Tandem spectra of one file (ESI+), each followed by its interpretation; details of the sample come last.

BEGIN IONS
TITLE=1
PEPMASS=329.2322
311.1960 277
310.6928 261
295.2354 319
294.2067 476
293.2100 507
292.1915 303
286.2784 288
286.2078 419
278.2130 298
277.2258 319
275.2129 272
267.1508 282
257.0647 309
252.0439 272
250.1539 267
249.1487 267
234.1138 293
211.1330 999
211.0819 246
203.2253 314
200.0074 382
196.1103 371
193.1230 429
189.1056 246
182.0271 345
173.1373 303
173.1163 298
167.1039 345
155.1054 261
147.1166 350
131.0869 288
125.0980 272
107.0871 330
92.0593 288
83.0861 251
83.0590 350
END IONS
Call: Ion formula probably C18H33O5+. Some main peaks are unassigned, so the spectrum may be mixed. Observed at 275 s.

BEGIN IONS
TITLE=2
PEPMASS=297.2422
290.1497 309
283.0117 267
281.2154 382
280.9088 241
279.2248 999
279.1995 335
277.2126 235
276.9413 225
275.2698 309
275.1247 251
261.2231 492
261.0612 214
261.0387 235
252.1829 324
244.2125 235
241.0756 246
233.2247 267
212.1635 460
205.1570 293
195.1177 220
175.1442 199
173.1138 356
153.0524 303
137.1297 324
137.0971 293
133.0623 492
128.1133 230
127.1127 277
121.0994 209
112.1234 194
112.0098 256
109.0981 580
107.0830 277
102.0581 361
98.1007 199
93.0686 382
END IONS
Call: Ion formula probably C18H33O3+. Some main peaks are unassigned, so the spectrum may be mixed. Observed at 305 s.

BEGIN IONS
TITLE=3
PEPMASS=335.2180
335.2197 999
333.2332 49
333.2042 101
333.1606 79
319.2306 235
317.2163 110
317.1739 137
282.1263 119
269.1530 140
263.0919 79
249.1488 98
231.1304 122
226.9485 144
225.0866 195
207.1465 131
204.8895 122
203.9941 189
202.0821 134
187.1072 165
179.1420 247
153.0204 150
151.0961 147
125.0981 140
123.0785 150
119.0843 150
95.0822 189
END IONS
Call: Ion formula probably C18H32NaO4+. This ion alone may not settle the call. Observed at 300 s.

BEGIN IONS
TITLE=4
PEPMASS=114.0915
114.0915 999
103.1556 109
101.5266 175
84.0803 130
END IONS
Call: The ion is C6H12NO+. This scan alone may not settle the call. Observed at 277 s.

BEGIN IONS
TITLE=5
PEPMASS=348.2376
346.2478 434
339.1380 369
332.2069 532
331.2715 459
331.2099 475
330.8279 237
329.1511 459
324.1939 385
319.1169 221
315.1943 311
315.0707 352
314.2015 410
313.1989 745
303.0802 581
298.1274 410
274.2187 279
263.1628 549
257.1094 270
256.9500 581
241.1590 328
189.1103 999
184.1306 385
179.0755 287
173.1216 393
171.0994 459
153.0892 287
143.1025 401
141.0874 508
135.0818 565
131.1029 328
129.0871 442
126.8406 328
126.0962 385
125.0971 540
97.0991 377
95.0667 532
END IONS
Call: Ion formula probably C17H34NO6+. Some main peaks are unassigned, so the spectrum may be mixed. Observed at 293 s.

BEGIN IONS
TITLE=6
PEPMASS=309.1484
309.1480 999 C20H21O3+ precursor
291.1953 68
277.1218 68 C19H17O2+ (loss of CH4O)
267.1030 97 C17H15O3+ (loss of C3H6)
252.1290 43
249.1196 43
240.0733 43
235.1126 55 C17H15O+ (loss of C3H6O2)
235.0740 59 C16H11O2+ (loss of C4H10O)
230.0901 45
229.0864 74 C14H13O3+ (loss of C6H8)
221.1608 42
215.1046 65 C14H15O2+ (loss of C6H6O)
214.1078 44
208.0830 62
207.9654 57
207.0827 81
191.0817 54
187.0710 47
185.0953 97 C13H13O+
182.1450 41
179.0825 51
175.0738 112 C11H11O2+
170.0747 82
165.0688 43 C13H9+
163.0745 81 C10H11O2+
162.0676 187
147.0437 135 C9H7O2+
146.0379 43
137.0595 145 C8H9O2+
135.0857 41
133.0640 112 C9H9O+
131.0492 45 C9H7O+
127.0779 41
105.0688 108 C8H9+
81.0726 47
END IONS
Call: Ion formula probably C20H21O3+. Confidence 0.69. Observed at 297 s.

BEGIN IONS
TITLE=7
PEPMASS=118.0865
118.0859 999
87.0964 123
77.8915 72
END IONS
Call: Ion formula probably C5H12NO2+. This scan alone may not settle the call. Observed at 280 s.

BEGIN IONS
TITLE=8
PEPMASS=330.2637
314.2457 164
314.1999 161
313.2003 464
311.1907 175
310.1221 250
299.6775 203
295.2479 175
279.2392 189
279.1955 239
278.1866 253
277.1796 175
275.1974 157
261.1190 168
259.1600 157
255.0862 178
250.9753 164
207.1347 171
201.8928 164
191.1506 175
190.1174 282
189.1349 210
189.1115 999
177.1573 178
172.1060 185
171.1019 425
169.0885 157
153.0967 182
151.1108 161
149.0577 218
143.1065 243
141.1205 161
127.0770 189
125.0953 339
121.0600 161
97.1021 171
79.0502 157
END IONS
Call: Ion formula probably C18H36NO4+. Some main peaks are unassigned, so the spectrum may be mixed. Observed at 292 s.

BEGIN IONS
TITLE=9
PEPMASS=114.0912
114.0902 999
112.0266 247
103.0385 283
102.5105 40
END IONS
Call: Ion formula probably C6H12NO+. This scan alone may not settle the call. Observed at 293 s.

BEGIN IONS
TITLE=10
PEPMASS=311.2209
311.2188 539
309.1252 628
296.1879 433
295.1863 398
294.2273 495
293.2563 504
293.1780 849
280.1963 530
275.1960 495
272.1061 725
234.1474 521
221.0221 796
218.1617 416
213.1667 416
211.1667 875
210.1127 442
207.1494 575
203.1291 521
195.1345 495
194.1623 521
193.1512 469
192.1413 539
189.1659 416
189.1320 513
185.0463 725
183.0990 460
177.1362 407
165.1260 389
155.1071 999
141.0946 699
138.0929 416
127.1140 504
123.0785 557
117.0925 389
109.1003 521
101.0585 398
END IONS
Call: Ion formula probably C18H31O4+. This scan alone may not settle the call. Some main peaks are unassigned, so the spectrum may be mixed. Observed at 278 s.

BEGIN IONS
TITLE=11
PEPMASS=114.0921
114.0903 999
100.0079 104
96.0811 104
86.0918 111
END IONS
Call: Likely formula C6H11NO ([M+H]+, ion C6H12NO+). Observed at 295 s.

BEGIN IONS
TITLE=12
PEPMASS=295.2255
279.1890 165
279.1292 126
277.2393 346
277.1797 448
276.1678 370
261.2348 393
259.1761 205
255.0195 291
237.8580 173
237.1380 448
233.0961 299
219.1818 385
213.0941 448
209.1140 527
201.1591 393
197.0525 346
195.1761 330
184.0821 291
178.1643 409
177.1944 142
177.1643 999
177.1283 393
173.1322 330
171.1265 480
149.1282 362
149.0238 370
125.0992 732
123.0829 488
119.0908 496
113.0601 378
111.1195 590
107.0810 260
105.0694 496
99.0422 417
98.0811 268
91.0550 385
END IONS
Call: Ion formula probably C18H31O3+. This scan alone may not settle the call. Some main peaks are unassigned, so the spectrum may be mixed. Observed at 301 s.

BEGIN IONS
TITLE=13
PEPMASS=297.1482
295.2293 30
295.1860 38
288.1988 40
277.2125 48
277.1761 49
266.1445 29
262.0802 34
258.1335 56
253.1244 29
213.0388 32
191.1030 40
177.0884 46
176.1136 37
163.0936 21
155.1029 46
149.0576 42
135.1164 42 C10H15+
134.0671 41
133.0663 169
125.1314 36
123.0453 65 C7H7O2+
119.0820 56
116.9183 36
108.9897 55
108.0532 187
108.0355 52
107.0492 999 C7H7O+
95.0860 86 C7H11+
END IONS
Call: Likely formula C19H20O3 ([M+H]+, ion C19H21O3+). This scan alone may not settle the call. Confidence 0.73. Observed at 273 s.

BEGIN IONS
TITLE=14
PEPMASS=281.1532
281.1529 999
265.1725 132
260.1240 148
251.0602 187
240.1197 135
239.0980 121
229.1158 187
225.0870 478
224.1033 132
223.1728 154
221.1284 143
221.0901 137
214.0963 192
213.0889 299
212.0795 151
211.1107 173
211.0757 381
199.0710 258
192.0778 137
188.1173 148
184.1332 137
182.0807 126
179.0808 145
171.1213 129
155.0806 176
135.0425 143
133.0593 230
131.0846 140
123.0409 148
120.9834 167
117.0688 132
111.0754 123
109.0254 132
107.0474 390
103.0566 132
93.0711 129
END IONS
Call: Ion formula probably C19H21O2+. Some main peaks are unassigned, so the spectrum may be mixed. Observed at 283 s.

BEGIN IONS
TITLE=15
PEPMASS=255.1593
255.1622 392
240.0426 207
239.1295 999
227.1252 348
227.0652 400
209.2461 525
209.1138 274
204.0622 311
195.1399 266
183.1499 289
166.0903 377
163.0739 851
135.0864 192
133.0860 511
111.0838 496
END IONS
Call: Ion formula probably C14H23O4+. This scan alone may not settle the call. Some main peaks are unassigned, so the spectrum may be mixed. Observed at 277 s.

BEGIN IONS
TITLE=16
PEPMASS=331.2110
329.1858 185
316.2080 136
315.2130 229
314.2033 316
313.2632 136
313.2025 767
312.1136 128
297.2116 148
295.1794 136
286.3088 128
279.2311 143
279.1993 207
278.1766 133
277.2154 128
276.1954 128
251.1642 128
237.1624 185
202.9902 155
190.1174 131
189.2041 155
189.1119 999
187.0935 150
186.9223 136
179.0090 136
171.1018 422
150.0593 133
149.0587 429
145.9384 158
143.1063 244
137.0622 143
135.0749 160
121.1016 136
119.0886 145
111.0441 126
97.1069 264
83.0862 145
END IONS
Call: Ion formula probably C17H31O6+. Some main peaks are unassigned, so the spectrum may be mixed. Observed at 292 s.

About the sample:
Mass spectrometer: maXis
Study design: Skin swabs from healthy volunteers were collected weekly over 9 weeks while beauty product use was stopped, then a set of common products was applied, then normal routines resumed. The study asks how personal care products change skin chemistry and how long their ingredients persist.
Sample metadata: run type: blank; method: C18 positive ESI, maXis Q-TOF
Project: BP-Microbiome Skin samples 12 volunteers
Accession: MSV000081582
